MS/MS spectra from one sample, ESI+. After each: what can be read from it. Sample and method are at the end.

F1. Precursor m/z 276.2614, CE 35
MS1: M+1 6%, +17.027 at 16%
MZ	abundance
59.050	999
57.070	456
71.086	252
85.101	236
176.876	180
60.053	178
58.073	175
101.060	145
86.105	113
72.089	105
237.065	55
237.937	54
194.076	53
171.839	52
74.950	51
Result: Likely formula C16H34O3 ([M+H]+, ion C16H35O3+). What was isolated is the M+1 isotope of that ion. Confidence 0.92. tR 416 s.

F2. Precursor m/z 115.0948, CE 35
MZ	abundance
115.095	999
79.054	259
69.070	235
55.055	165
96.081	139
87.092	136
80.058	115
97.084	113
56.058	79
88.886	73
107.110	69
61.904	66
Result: [M+H]+ of C6H11NO; best candidate, uncertain: Caprolactam, OC1=NCCCCC1. What was isolated is the M+1 isotope of that ion. Confidence 0.68. The spectrum may be mixed. tR 417 s.

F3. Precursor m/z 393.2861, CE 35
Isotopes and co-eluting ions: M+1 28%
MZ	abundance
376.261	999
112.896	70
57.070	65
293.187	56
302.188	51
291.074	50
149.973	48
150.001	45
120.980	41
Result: Tentative composition C21H37N4O3+. Confidence 0.73. tR 417 s.
Peak formulas, by exact mass: m/z 57.070 C4H9+; m/z 293.187 C16H25N2O3+; m/z 376.261 C21H34N3O3+ (loss of NH3)

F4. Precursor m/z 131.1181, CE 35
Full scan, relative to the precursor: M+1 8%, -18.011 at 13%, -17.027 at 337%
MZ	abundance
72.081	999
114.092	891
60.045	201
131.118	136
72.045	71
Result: [M+H]+ of C6H14N2O, probably N-acetylputrescine, CC(=O)NCCCCN. Class: Carboximidic acids and derivatives. Confidence 0.83. tR 417 s.
Peak formulas, by exact mass: m/z 60.045 C2H6NO+ (loss of C4H9N); m/z 72.045 C3H6NO+ (loss of C3H9N); m/z 72.081 C4H10N+ from *CCCCN; m/z 114.092 C6H12NO+ (loss of NH3); m/z 131.118 C6H15N2O+ precursor
Possible structures for C6H14N2O [M+H]+ (probability): N-acetylputrescine, CC(=O)NCCCCN, p=0.83; not listed, p=0.17

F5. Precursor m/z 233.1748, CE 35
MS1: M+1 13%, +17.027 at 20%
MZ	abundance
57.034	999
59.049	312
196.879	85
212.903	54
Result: Tentative composition C12H25O4+. Confidence 0.86. tR 417 s.
Peak formulas, by exact mass: m/z 57.034 C3H5O+; m/z 59.049 C3H7O+

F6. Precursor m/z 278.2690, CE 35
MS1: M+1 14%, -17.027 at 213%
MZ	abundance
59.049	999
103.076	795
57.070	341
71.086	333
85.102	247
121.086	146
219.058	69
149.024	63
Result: [M+NH4]+ of C15H32O3; a weak lead is 1-[2-(2-methoxyethoxy)ethoxy]decane, CCCCCCCCCCOCCOCCOC or something close to it. Class: Organooxygen compounds. Confidence 0.52. tR 417 s.
Peak formulas, by exact mass: m/z 57.070 C4H9+; m/z 59.049 C3H7O+; m/z 71.086 C5H11+; m/z 85.102 C6H13+; m/z 103.076 C5H11O2+; m/z 121.086 C5H13O3+
Possible structures for C15H32O3 [M+NH4]+ (probability): 1-[2-(2-methoxyethoxy)ethoxy]decane, CCCCCCCCCCOCCOCCOC, p=0.52; 2-(1-decoxypropan-2-yloxy)ethanol, CCCCCCCCCCOCC(C)OCCO, p=0.04; not listed, p=0.44

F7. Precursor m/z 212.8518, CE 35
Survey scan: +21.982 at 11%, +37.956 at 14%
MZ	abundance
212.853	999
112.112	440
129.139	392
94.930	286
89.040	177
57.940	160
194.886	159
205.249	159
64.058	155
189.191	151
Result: Likely inorganic or metal-containing ion. This scan alone may not settle the call. Confidence 0.78. tR 418 s.

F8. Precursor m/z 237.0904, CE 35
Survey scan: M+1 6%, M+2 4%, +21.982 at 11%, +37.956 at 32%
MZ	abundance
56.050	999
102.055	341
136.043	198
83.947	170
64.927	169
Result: Likely formula C8H16N2O4S ([M+H]+, ion C8H17N2O4S+). Class: Carboxylic acids and derivatives. Confidence 0.79. tR 418 s.
Peak formulas, by exact mass: m/z 56.050 C3H6N+; m/z 102.055 C4H8NO2+; m/z 136.043 C4H10NO2S+
Possible structures for C8H16N2O4S [M+H]+ (probability): homolanthionine, NC(CCSCCC(N)C(=O)O)C(=O)O, p=0.44; not listed, p=0.56

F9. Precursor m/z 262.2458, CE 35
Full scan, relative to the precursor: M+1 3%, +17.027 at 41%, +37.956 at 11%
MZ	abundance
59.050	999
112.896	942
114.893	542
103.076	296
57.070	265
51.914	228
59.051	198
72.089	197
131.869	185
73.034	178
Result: Ion formula C15H33O3+; adduct and structure open. What was isolated is the M+1 isotope of that ion. tR 419 s.

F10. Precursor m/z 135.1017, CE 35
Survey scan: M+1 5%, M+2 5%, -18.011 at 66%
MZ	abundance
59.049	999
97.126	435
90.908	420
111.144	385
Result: Likely formula C6H14O3 ([M+H]+, ion C6H15O3+). Much of the strong signal is not assigned to this ion. tR 419 s.

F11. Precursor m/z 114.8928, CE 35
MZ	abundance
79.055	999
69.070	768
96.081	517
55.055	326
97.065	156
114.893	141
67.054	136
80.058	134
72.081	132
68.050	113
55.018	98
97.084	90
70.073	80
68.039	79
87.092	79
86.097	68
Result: No formula scored well. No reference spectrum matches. The spectrum may be mixed. tR 420 s.

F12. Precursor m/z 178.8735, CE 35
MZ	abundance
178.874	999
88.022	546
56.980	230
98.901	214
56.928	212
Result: Likely inorganic or metal-containing ion. Confidence 0.65. tR 420 s.

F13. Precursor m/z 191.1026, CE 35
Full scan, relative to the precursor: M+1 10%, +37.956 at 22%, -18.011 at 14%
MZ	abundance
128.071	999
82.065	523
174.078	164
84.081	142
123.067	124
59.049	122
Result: [M+H]+ of C7H14N2O4; best candidate, uncertain: 2,6-diaminopimelic acid, NC(CCCC(N)C(=O)O)C(=O)O. Class: Carboxylic acids and derivatives. Confidence 0.57. tR 421 s.
Peak formulas, by exact mass: m/z 59.049 C3H7O+; m/z 82.065 C5H8N+; m/z 84.081 C5H10N+; m/z 128.071 C6H10NO2+ (loss of CH5NO2); m/z 174.078 C7H12NO4+ (loss of NH3)
Possible structures for C7H14N2O4 [M+H]+ (probability): 2,6-diaminopimelic acid, NC(CCCC(N)C(=O)O)C(=O)O, p=0.57; not listed, p=0.43

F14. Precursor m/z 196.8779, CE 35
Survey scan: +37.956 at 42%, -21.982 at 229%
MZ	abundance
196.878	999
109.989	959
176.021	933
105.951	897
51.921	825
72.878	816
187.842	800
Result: Likely inorganic or metal-containing ion. Confidence 0.65. tR 421 s.

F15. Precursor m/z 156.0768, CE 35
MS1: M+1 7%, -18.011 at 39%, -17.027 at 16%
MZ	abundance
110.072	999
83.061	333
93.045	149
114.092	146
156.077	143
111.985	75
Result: [M+H]+ of C6H9N3O2; best candidate, uncertain: histidine, NC(Cc1c[nH]cn1)C(=O)O. Class: Carboxylic acids and derivatives. Confidence 0.67. tR 422 s.
Peak formulas, by exact mass: m/z 83.061 C4H7N2+ (loss of C2H3NO2); m/z 93.045 C5H5N2+ (loss of CH5NO2); m/z 110.072 C5H8N3+ (loss of CH2O2); m/z 156.077 C6H10N3O2+ precursor
Possible structures for C6H9N3O2 [M+H]+ (probability): histidine, NC(Cc1c[nH]cn1)C(=O)O, p=0.67; 2-amino-3-(2H-imidazol-2-yl)propanoic acid, NC(CC1N=CC=N1)C(=O)O, p=0.05; not listed, p=0.28

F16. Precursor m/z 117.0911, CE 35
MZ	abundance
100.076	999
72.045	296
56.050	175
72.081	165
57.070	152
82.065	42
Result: Likely formula C6H12O2 ([M+H]+, ion C6H13O2+). Much of the strong signal is not assigned to this ion. The spectrum may be mixed. tR 422 s.

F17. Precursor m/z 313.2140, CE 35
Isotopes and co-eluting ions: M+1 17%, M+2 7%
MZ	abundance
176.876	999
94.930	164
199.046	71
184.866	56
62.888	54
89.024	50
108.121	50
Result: Ion formula C16H34KO3+; adduct and structure open. This ion alone may not settle the call. Much of the strong signal is not assigned to this ion. tR 422 s.

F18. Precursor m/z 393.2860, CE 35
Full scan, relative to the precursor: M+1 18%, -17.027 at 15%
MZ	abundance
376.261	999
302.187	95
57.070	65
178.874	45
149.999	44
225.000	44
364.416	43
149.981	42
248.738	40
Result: [M+NH4]+ of C21H33N3O3; best candidate, uncertain: CC(C)(C)C(=O)Nc1cc(NC(=O)C(C)(C)C)cc(NC(=O)C(C)(C)C)c1. Class: Benzene and substituted derivatives. This scan alone may not settle the call. Confidence 0.56. tR 422 s.
Peak formulas, by exact mass: m/z 57.070 C4H9+; m/z 376.261 C21H34N3O3+ (loss of NH3)
Possible structures for C21H33N3O3 [M+NH4]+ (probability): CC(C)(C)C(=O)Nc1cc(NC(=O)C(C)(C)C)cc(NC(=O)C(C)(C)C)c1, p=0.56; not listed, p=0.44

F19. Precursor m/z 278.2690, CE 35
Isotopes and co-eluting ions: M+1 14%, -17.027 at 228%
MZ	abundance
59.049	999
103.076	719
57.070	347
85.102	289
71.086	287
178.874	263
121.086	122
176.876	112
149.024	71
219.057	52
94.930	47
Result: [M+NH4]+ of C15H32O3; a weak lead is 1-[2-(2-methoxyethoxy)ethoxy]decane, CCCCCCCCCCOCCOCCOC or something close to it. Class: Organooxygen compounds. Confidence 0.51. tR 423 s.
Peak formulas, by exact mass: m/z 57.070 C4H9+; m/z 59.049 C3H7O+; m/z 71.086 C5H11+; m/z 85.102 C6H13+; m/z 103.076 C5H11O2+; m/z 121.086 C5H13O3+
Possible structures for C15H32O3 [M+NH4]+ (probability): 1-[2-(2-methoxyethoxy)ethoxy]decane, CCCCCCCCCCOCCOCCOC, p=0.51; 2-(1-decoxypropan-2-yloxy)ethanol, CCCCCCCCCCOCC(C)OCCO, p=0.04; not listed, p=0.45

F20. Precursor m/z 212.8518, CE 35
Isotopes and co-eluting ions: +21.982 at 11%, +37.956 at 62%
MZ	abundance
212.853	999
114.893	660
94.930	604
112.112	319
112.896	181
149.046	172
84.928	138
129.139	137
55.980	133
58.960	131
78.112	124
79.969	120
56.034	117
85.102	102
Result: Likely inorganic or metal-containing ion. This scan alone may not settle the call. Confidence 0.78. tR 423 s.

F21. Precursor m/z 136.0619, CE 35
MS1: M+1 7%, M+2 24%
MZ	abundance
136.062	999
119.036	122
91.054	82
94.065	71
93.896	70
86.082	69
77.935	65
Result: Ion formula C5H6N5+; adduct and structure open. tR 423 s.

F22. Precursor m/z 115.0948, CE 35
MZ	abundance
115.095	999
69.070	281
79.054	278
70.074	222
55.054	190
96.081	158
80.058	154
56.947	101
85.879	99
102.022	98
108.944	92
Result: [M+H]+ of C6H11NO; best candidate, uncertain: Caprolactam, OC1=NCCCCC1. What was isolated is the M+1 isotope of that ion. Confidence 0.68. The spectrum may be mixed. tR 423 s.

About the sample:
Organism or sample type: Vibrio cholerae
Mass spectrometer: Thermo Fusion Orbitrap
Study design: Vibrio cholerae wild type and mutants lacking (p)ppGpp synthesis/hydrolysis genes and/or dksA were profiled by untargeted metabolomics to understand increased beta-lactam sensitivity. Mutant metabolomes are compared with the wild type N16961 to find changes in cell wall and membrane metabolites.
This injection: method: hilic pos; strain: N16961 background; genotype: wild type; material: bacterial cells
Title: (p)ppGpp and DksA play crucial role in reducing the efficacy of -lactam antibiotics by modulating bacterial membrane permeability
